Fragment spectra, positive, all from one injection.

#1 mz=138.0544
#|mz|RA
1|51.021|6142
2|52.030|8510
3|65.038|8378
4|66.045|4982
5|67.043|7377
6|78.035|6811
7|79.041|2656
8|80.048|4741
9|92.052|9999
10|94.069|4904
Composition C7H8NO2+; not identified further. A better scan would help confirm this. tR 232 s.

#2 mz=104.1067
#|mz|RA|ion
1|50.015|183|
2|58.067|9999|C3H8N+ (C2H6O lost)
3|59.066|694|
4|61.086|1488|
5|74.920|1260|
Ion formula probably C5H14NO+. Estimated probability 0.89. tR 206 s.

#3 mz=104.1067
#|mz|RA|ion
1|53.041|1446|
2|53.056|245|
3|56.047|811|
4|58.064|9999|C3H8N+ dimethyliminium
5|59.069|1108|
6|60.080|1515|C3H10N+ protonated trimethylamine
7|74.920|840|
8|87.927|462|
9|91.920|469|
10|91.937|119|
Likely Choline, C[N+](C)(C)CCO (C5H14NO, [M]+). A better scan would help confirm this. Estimated probability 0.86. tR 191 s.
Chance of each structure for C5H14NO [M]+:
  Choline, C[N+](C)(C)CCO 0.86
  other 0.14

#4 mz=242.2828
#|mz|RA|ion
1|55.055|663|C4H7+
2|57.071|9999|C4H9+
3|60.083|1555|
4|71.084|705|
5|86.060|1047|
6|92.895|151|
7|116.048|680|
8|177.044|300|
Composition C16H36N+; not identified further. A better scan would help confirm this. Estimated probability 0.97. tR 207 s.

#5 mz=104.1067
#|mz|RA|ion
1|51.024|302|
2|56.047|315|
3|58.065|9999|C3H8N+ (C2H6O lost)
4|59.069|1178|
5|60.082|1739|
6|74.922|1103|
7|88.936|1218|
Composition C5H14NO+; not identified further. Class: Organonitrogen compounds. A better scan would help confirm this. Estimated probability 0.98. tR 198 s.

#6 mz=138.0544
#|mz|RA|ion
1|52.030|5009|
2|53.041|2925|
3|60.949|3740|
4|65.038|9999|C5H5+ (C2H3NO2 lost)
5|77.036|2871|
6|78.033|8017|C5H4N+ (C2H4O2 lost)
7|79.042|4140|
8|92.050|6713|C6H6N+ (CH2O2 lost)
9|93.055|5312|
10|94.062|6244|
Composition C7H8NO2+; not identified further. Class: Pyridines and derivatives. A better scan would help confirm this. Estimated probability 0.98. tR 193 s.

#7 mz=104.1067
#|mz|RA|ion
1|56.053|975|
2|58.066|9999|C3H8N+ (C2H6O lost)
3|60.079|1467|
4|74.922|2558|
Composition C5H14NO+; not identified further. A better scan would help confirm this. Estimated probability 0.98. tR 195 s.

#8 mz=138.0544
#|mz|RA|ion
1|52.033|6303|
2|53.038|5317|C4H5+ (C3H3NO2 lost)
3|55.936|5512|
4|65.040|9999|
5|66.047|2807|
6|67.041|3164|
7|79.042|4628|
8|92.049|7031|C6H6N+ (CH2O2 lost)
9|93.058|7363|
10|94.066|7734|C6H8N+ (CO2 lost)
Composition C7H8NO2+; not identified further. Class: Pyridines and derivatives. Estimated probability 1.00. tR 208 s.

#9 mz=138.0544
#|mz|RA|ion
1|51.024|2807|C4H3+ (C3H5NO2 lost)
2|52.029|3244|
3|53.038|3586|C4H5+ (C3H3NO2 lost)
4|65.038|6254|C5H5+ (C2H3NO2 lost)
5|66.033|2339|C4H4N+ (C3H4O2 lost)
6|67.042|2339|
7|78.035|4929|C5H4N+ (C2H4O2 lost)
8|79.041|6562|
9|92.048|9999|
10|94.066|3867|C6H8N+ (CO2 lost)
Composition C7H8NO2+; not identified further. Class: Pyridines and derivatives. Estimated probability 1.00. tR 192 s.

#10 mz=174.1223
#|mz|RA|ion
1|55.016|1817|
2|55.029|788|C2H3N2+
3|56.049|629|C3H6N+
4|58.065|9999|C3H8N+
5|59.072|1138|
6|60.081|789|C3H10N+
7|61.008|1950|
8|71.059|2688|C3H7N2+
9|72.065|1354|
10|90.045|641|
Ion formula probably C7H16N3O2+. Estimated probability 0.83. tR 240 s.

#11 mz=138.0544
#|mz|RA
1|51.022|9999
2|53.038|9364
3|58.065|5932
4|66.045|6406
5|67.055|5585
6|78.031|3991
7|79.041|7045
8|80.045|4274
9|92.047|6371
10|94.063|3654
Composition C7H8NO2+; not identified further. A better scan would help confirm this. tR 217 s.

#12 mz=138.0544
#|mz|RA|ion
1|51.022|6376|C4H3+ (C3H5NO2 lost)
2|52.029|2966|
3|53.039|9574|C4H5+ (C3H3NO2 lost)
4|55.934|3095|
5|65.038|9999|C5H5+ (C2H3NO2 lost)
6|66.033|3859|C4H4N+ (C3H4O2 lost)
7|78.035|9325|C5H4N+ (C2H4O2 lost)
8|92.050|4665|C6H6N+ (CH2O2 lost)
9|93.054|6591|
10|94.062|9433|
Composition C7H8NO2+; not identified further. Class: Pyridines and derivatives. A better scan would help confirm this. Estimated probability 0.98. tR 211 s.

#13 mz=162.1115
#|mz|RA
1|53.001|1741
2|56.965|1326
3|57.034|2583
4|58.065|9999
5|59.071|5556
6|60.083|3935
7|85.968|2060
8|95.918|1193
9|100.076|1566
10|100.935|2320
Composition C7H16NO3+; not identified further. Much of the strong signal is not assigned to this ion. tR 199 s.

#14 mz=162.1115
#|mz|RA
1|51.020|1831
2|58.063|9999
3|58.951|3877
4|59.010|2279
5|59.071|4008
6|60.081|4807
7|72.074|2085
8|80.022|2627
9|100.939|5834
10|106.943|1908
Composition C7H16NO3+; not identified further. Much of the strong signal is not assigned to this ion. tR 194 s.

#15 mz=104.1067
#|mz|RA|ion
1|51.022|1653|
2|56.050|1118|C3H6N+ (C2H8O lost)
3|58.065|9999|C3H8N+ dimethyliminium
4|59.072|982|
5|60.081|4287|C3H10N+ protonated trimethylamine
6|61.087|589|
7|62.982|847|
8|74.920|158|
9|89.943|488|
10|91.931|290|
Likely Choline, C[N+](C)(C)CCO (C5H14NO, [M]+). Estimated probability 0.90. tR 188 s.
Chance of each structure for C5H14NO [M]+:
  Choline, C[N+](C)(C)CCO 0.90
  other 0.10

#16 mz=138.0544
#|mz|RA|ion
1|51.023|2573|C4H3+ (C3H5NO2 lost)
2|53.039|2759|C4H5+ (C3H3NO2 lost)
3|65.040|9999|
4|67.053|1966|C5H7+ (C2HNO2 lost)
5|78.033|5849|C5H4N+ (C2H4O2 lost)
6|79.042|4260|
7|92.050|2396|C6H6N+ (CH2O2 lost)
8|93.058|1964|
9|94.067|2922|
10|95.068|3217|
Composition C7H8NO2+; not identified further. Estimated probability 1.00. tR 242 s.

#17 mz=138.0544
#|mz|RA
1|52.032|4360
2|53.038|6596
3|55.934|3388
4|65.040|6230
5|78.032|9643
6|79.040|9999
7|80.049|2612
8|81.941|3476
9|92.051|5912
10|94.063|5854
Composition C7H8NO2+; not identified further. Much of the strong signal is not assigned to this ion. tR 227 s.

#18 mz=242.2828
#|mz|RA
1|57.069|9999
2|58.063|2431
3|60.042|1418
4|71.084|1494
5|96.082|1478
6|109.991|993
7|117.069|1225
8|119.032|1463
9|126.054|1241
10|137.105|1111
Composition C16H36N+; not identified further. tR 212 s.

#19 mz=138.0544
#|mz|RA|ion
1|51.022|2788|C4H3+ (C3H5NO2 lost)
2|52.029|3891|
3|53.040|3820|
4|65.038|9999|C5H5+ (C2H3NO2 lost)
5|66.048|3257|
6|78.032|4233|C5H4N+ (C2H4O2 lost)
7|79.041|2820|
8|92.049|5214|C6H6N+ (CH2O2 lost)
9|93.056|6567|
10|94.068|3879|
[M]+ of C7H8NO2; a weak lead is Trigonelline, C[n+]1cccc(C(=O)[O-])c1 or something close to it. A better scan would help confirm this. Estimated probability 0.62. tR 224 s.
Chance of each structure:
  Trigonelline, C[n+]1cccc(C(=O)[O-])c1 as [M]+ 0.43
  Homarine, C[n+]1ccccc1C(=O)[O-] as [M+H]+ 0.19
  other 0.38

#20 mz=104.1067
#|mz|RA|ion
1|58.065|9999|C3H8N+ (C2H6O lost)
2|59.071|777|
3|74.918|1985|
4|77.036|1113|
Composition C5H14NO+; not identified further. A better scan would help confirm this. Estimated probability 0.98. tR 244 s.

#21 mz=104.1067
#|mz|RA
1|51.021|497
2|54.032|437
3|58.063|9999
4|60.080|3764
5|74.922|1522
Composition C5H14NO+; not identified further. Much of the strong signal is not assigned to this ion. tR 226 s.

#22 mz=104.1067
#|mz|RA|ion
1|58.066|9999|C3H8N+ (C2H6O lost)
2|59.066|615|
3|60.083|1244|
4|74.922|1231|
5|76.936|379|
6|78.045|1241|
7|89.942|1283|
8|91.924|301|
Composition C5H14NO+; not identified further. A better scan would help confirm this. Estimated probability 0.98. tR 221 s.

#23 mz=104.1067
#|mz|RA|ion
1|51.026|1172|
2|58.065|9999|C3H8N+ (C2H6O lost)
3|59.068|1356|
4|65.039|1368|
5|74.924|880|
6|76.017|388|
Composition C5H14NO+; not identified further. A better scan would help confirm this. Estimated probability 0.98. tR 197 s.

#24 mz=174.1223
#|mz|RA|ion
1|51.022|1269|C4H3+
2|55.016|1262|
3|58.064|9999|C3H8N+
4|59.072|1846|
5|60.078|1477|
6|69.032|1086|
7|71.060|4362|C3H7N2+
8|83.062|888|
9|87.043|1023|C4H7O2+ (C3H9N3 lost)
10|102.043|832|
Ion formula probably C7H16N3O2+. Estimated probability 0.83. tR 229 s.

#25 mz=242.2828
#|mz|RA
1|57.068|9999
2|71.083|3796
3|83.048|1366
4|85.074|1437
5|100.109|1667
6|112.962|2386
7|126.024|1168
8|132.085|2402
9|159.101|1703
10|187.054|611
Ion formula probably C16H36N+. Much of the strong signal is not assigned to this ion. tR 194 s.

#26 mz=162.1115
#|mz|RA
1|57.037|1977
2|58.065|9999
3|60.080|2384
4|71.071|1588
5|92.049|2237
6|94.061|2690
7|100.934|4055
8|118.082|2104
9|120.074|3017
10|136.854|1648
Ion formula probably C7H16NO3+. Much of the strong signal is not assigned to this ion. tR 187 s.

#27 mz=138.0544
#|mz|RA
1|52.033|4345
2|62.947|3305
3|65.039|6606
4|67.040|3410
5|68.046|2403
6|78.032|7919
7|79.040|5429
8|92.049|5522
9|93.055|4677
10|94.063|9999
Composition C7H8NO2+; not identified further. A better scan would help confirm this. Much of the strong signal is not assigned to this ion. tR 226 s.

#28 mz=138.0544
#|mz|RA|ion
1|51.022|4389|C4H3+ (C3H5NO2 lost)
2|52.031|5781|
3|53.038|9398|C4H5+ (C3H3NO2 lost)
4|65.038|8666|C5H5+ (C2H3NO2 lost)
5|67.053|4406|C5H7+ (C2HNO2 lost)
6|79.040|9999|
7|91.044|3320|
8|92.049|5707|C6H6N+ (CH2O2 lost)
9|93.058|1612|
10|94.063|4738|
Composition C7H8NO2+; not identified further. Estimated probability 1.00. tR 240 s.

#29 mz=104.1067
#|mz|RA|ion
1|58.064|9999|C3H8N+ (C2H6O lost)
2|58.088|111|
3|59.067|418|
4|60.079|831|
5|61.085|1117|
6|62.011|336|
7|74.921|2298|
Composition C5H14NO+; not identified further. A better scan would help confirm this. Estimated probability 0.98. tR 235 s.

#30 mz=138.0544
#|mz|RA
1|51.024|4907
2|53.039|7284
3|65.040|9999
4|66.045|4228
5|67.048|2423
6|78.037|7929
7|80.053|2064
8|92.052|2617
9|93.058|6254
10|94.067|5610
Composition C7H8NO2+; not identified further. A better scan would help confirm this. Much of the strong signal is not assigned to this ion. tR 229 s.

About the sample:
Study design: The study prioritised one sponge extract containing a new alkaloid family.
Run type: standard
Method: UPLC-QTOF MS/MS, Agilent 6545
Data set: Marine Specimens Lab
Repository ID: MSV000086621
